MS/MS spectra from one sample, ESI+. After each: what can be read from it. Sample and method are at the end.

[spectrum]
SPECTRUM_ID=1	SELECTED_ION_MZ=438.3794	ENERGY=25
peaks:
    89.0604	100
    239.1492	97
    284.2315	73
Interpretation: Likely formula C23H48O6 ([M+NH4]+, ion C23H52NO6+). Likely class: Organooxygen compounds. This scan alone may not settle the call. Estimated probability 0.75. RT 39 s.
Chance of each structure for C23H48O6 [M+NH4]+: 2-[2-[2-[2-(2-tridecoxyethoxy)ethoxy]ethoxy]ethoxy]ethanol, CCCCCCCCCCCCCOCCOCCOCCOCCOCCO: 34%; other: 66%
Peak formulas, by exact mass: m/z 239.1492 C10H23O6+ loss of C13H29N

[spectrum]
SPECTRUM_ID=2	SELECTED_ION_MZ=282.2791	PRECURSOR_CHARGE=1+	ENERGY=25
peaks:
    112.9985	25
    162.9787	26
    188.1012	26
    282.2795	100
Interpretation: Tentative composition C18H36NO+. RT 40 s.

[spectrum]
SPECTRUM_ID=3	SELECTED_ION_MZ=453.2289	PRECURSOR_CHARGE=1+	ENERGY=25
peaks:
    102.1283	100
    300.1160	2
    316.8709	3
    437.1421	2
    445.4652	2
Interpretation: Low-mass fragments fit 102.1283 C6H16N+. Tentative formulas, best first: C28H29N4O2+ (score 0.35, explains 71%). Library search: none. RT 42 s.

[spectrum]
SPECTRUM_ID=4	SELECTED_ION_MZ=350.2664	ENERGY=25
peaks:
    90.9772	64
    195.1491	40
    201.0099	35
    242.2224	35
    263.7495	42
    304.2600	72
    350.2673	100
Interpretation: Tentative composition C19H37NNaO3+. This scan alone may not settle the call. RT 42 s.

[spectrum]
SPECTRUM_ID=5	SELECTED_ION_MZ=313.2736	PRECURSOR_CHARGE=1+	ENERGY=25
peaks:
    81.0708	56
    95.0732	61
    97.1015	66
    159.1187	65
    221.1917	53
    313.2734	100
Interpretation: Tentatively the lipid FA 18:1;O methyl ester (C19H36O3, [M+H]+). The spectrum may be mixed. RT 42 s.

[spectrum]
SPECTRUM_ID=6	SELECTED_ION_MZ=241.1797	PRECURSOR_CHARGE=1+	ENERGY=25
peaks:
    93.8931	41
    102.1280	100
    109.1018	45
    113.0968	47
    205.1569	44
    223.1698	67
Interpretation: The ion is C14H25O3+. This scan alone may not settle the call. RT 42 s.

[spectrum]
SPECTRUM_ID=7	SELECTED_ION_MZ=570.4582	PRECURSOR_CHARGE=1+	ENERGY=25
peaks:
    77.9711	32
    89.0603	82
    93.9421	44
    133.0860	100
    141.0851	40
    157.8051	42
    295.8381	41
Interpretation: Tentative composition C29H64NO9+. Some main peaks are unassigned, so the spectrum may be mixed. RT 43 s.

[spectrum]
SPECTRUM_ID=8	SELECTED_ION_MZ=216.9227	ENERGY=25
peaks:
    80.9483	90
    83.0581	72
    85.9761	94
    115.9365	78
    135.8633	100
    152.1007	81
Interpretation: Likely inorganic or metal-containing ion. Estimated probability 0.65. The spectrum may be mixed. RT 43 s.

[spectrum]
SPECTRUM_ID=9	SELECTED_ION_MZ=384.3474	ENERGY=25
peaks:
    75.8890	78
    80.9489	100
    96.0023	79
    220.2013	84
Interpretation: Tentative composition C23H46NO3+. RT 43 s.

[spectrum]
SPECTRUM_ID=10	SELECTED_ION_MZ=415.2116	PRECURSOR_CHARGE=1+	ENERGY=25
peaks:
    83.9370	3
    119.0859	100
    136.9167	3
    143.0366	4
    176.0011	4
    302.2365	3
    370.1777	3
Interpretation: Tentative composition C24H31O6+. Estimated probability 0.84. RT 44 s.
Chance of each structure: Schizandrin, COc1cc2c(c(OC)c1OC)-c1c(cc(OC)c(OC)c1OC)CC(C)(O)C(C)C2 as [M+H-H2O]+: 47%; Dimethyldibenzylidene sorbitol, Cc1ccc(C2OC3COC(c4ccc(C)c(C)c4)OC3C(C(O)CO)O2)cc1C as [M+H]+: 4%; other: 49%
Peak formulas, by exact mass: m/z 119.0859 C9H11+

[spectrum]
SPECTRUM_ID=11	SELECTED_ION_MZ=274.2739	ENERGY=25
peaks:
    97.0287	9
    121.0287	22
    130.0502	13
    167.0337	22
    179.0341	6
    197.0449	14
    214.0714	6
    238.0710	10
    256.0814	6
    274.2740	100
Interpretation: Tentative composition C16H36NO2+. This scan alone may not settle the call. RT 45 s.

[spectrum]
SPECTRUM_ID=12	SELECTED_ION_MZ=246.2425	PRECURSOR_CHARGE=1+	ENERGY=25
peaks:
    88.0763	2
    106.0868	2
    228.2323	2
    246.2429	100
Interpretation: The ion is C14H32NO2+. Estimated probability 1.00. RT 51 s.

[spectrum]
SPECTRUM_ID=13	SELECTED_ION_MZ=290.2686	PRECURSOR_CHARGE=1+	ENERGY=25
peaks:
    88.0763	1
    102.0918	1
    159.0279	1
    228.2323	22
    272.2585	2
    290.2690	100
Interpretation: The ion is C16H36NO3+. RT 51 s.

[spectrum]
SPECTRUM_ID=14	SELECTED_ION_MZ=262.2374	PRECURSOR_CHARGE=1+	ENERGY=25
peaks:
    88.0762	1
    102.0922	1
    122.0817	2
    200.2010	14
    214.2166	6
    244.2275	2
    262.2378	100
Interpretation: Tentatively 2-[2-(2-hydroxyethoxy)ethyl-octylamino]ethanol, CCCCCCCCN(CCO)CCOCCO (C14H31NO3, [M+H]+). This scan alone may not settle the call. Estimated probability 0.64. RT 57 s.
Chance of each structure for C14H31NO3 [M+H]+: 2-[2-(2-hydroxyethoxy)ethyl-octylamino]ethanol, CCCCCCCCN(CCO)CCOCCO: 64%; other: 36%
Peak formulas, by exact mass: m/z 88.0762 C4H10NO+ loss of C10H22O2; m/z 102.0922 C5H12NO+ loss of C9H20O2; m/z 122.0817 C4H12NO3+ loss of C10H20; m/z 200.2010 C12H26NO+ loss of C2H6O2; m/z 214.2166 C13H28NO+ loss of CH4O2; m/z 244.2275 C14H30NO2+ loss of H2O; m/z 262.2378 C14H32NO3+ (precursor)

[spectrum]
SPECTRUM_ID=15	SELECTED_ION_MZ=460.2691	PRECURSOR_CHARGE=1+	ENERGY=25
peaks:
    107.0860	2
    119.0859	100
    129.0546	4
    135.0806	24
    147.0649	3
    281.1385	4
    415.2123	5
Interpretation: Low-mass fragments fit 135.0806 C9H11O+, 119.0859 C9H11+. Formula: undetermined. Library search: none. RT 63 s.

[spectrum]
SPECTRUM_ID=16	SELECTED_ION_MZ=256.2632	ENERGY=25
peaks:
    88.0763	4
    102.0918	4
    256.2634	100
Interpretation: Likely formula C16H33NO ([M+H]+, ion C16H34NO+). Estimated probability 0.89. The spectrum may be mixed. RT 64 s.
Chance of each structure for C16H33NO [M+H]+: Palmitamide, CCCCCCCCCCCCCCCC(N)=O: 30%; N-methylpentadecanamide, CCCCCCCCCCCCCCC(=O)NC: 6%; N-tetradecylacetamide, CCCCCCCCCCCCCCNC(C)=O: 3%; other: 61%
Peak formulas, by exact mass: m/z 88.0763 C4H10NO+ loss of C12H24; m/z 102.0918 C5H12NO+ loss of C11H22; m/z 256.2634 C16H34NO+ (precursor)

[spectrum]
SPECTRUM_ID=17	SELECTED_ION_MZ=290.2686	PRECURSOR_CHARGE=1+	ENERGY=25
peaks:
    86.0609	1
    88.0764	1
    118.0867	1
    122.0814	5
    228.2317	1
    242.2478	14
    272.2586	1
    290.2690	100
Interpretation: Likely formula C16H35NO3 ([M+H]+, ion C16H36NO3+). RT 65 s.

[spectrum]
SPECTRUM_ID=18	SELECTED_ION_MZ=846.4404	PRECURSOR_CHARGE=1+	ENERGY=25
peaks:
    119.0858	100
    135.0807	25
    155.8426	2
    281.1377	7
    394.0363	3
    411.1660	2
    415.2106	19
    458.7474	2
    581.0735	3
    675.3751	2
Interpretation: Low-mass fragments fit 135.0807 C9H11O+, 119.0858 C9H11+. Formula: undetermined. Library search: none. RT 65 s.

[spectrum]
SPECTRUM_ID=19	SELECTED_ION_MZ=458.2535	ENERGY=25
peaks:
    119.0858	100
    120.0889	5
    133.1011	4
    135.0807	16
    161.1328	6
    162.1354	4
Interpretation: Low-mass fragments fit 161.1328 C12H17+, 135.0807 C9H11O+, 119.0858 C9H11+. Formula: undetermined. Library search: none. RT 67 s.

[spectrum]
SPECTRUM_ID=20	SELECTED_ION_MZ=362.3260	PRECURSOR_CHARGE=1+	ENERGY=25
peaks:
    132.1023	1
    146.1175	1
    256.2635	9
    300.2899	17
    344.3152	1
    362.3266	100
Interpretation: The ion is C20H44NO4+. RT 67 s.

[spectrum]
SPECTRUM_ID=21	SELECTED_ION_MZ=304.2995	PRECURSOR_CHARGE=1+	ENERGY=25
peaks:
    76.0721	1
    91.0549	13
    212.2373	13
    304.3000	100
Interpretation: The ion is C21H38N+. RT 68 s.

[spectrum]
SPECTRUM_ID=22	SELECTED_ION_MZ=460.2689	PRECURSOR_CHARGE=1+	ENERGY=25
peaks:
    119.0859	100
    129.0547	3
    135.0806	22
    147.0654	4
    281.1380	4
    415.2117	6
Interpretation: Low-mass fragments fit 135.0806 C9H11O+, 119.0859 C9H11+. Formula: undetermined. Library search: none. RT 70 s.

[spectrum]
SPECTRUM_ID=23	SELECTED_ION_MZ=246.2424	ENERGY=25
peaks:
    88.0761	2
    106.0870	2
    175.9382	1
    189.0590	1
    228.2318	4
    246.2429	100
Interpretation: Tentative composition C14H32NO2+. RT 70 s.

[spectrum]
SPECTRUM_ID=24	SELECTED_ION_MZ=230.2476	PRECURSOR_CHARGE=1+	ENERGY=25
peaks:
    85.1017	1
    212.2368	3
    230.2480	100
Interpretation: The ion is C14H32NO+. This scan alone may not settle the call. RT 72 s.

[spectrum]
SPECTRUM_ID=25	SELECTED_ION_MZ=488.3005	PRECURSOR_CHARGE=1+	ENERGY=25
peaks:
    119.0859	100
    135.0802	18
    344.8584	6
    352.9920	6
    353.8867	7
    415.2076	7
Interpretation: Tentative composition C28H42NO6+. This scan alone may not settle the call. Estimated probability 0.69. RT 73 s.
Peak formulas, by exact mass: m/z 119.0859 C9H11+; m/z 135.0802 C9H11O+

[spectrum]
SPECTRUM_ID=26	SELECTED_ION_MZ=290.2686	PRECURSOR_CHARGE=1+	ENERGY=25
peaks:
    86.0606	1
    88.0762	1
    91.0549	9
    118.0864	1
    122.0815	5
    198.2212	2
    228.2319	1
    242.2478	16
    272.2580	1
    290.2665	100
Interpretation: Low-mass fragments fit 122.0815 C4H12NO3+, 118.0864 C5H12NO2+, 88.0762 C4H10NO+, 86.0606 C4H8NO+. Formula: undetermined. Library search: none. RT 73 s.

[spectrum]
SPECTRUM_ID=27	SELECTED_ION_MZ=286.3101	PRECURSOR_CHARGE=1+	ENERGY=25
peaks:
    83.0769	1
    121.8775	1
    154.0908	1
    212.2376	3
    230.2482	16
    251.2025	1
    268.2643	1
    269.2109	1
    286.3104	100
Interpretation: Tentative composition C18H40NO+. Estimated probability 0.79. RT 73 s.
Peak formulas, by exact mass: m/z 212.2376 C14H30N+ loss of C4H10O; m/z 230.2482 C14H32NO+ loss of C4H8; m/z 286.3104 C18H40NO+ (precursor)

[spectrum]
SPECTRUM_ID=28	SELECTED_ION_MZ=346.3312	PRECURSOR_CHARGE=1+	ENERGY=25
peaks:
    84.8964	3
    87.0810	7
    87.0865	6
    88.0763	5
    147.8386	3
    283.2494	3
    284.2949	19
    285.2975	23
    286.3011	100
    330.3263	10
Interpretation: The ion is C20H44NO3+. This scan alone may not settle the call. Some main peaks are unassigned, so the spectrum may be mixed. RT 76 s.

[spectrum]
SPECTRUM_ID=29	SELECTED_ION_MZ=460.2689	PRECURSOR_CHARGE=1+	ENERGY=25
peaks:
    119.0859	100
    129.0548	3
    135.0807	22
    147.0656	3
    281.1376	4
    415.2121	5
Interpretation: Tentative formulas, best first: C26H38NO6+ (score 0.81, explains 92%). Assuming C26H38NO6+: fragments: 415.2121 C24H31O6+, 135.0807 C9H11O+, 119.0859 C9H11+. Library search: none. RT 78 s.

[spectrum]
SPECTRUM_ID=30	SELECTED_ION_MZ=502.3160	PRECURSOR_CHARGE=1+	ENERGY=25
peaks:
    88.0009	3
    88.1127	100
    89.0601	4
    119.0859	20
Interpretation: Tentative composition C29H44NO6+. The call may need more than this one scan. Estimated probability 0.75. RT 78 s.
Peak formulas, by exact mass: m/z 119.0859 C9H11+

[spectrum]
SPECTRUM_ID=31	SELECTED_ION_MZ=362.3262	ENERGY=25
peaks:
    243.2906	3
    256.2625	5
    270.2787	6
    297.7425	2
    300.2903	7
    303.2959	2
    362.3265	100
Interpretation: Tentative composition C20H44NO4+. RT 78 s.

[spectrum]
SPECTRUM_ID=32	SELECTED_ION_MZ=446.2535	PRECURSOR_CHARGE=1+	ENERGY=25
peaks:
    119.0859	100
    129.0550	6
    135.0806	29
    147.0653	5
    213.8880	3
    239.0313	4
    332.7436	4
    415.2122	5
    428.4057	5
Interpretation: Likely formula C25H32O6 ([M+NH4]+, ion C25H36NO6+). Estimated probability 0.88. RT 80 s.
Chance of each structure for C25H32O6 [M+NH4]+: Cc1ccc(C2OC(C(O)CO)C3OC(c4ccc(C)c(C)c4)OC(C)C3O2)cc1C: 13%; Cc1ccc(C2OC3COC(c4ccc(C(C)C)cc4)OC3C(C(O)CO)O2)cc1C: 9%; Cc1ccc(C2OCC3OC(c4ccc(C(C)C)cc4)OC(C(O)CO)C3O2)cc1C: 5%; other: 73%
Peak formulas, by exact mass: m/z 119.0859 C9H11+; m/z 129.0550 C6H9O3+; m/z 135.0806 C9H11O+; m/z 147.0653 C6H11O4+; m/z 415.2122 C24H31O6+ loss of CH5N

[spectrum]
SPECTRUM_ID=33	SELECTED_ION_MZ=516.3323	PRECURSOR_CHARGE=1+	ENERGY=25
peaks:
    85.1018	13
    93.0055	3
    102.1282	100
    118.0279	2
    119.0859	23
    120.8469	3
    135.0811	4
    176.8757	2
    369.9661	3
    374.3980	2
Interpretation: Tentative formulas, best first: C30H46NO6+ (score 0.89, explains 73%). Assuming C30H46NO6+: fragments: 119.0859 C9H11+, 102.1282 C6H16N+, 85.1018 C6H13+. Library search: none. RT 80 s.

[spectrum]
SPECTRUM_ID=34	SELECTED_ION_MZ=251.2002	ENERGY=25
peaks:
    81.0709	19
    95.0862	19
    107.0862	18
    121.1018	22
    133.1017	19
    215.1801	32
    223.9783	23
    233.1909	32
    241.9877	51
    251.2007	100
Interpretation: The ion is C16H27O2+. Estimated probability 0.91. RT 80 s.
Peak formulas, by exact mass: m/z 81.0709 C6H9+ loss of C10H18O2; m/z 95.0862 C7H11+ loss of C9H16O2; m/z 107.0862 C8H11+ loss of C8H16O2; m/z 121.1018 C9H13+ loss of C7H14O2; m/z 133.1017 C10H13+ loss of C6H14O2; m/z 215.1801 C16H23+ loss of 2 H2O; m/z 233.1909 C16H25O+ loss of H2O; m/z 251.2007 C16H27O2+ (precursor)

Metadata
Organism or sample type: Homo sapiens
Instrument: Thermo Q Exactive Orbitrap
Strain: RCC4
Medium: DMEM with 10% fetal bovine serum
Extract: methanol-chloroform lipid extraction
Genotype: STBD1 knockdown (shSTBD1)
Material: renal cancer cells
Method: positive ion mode
Project: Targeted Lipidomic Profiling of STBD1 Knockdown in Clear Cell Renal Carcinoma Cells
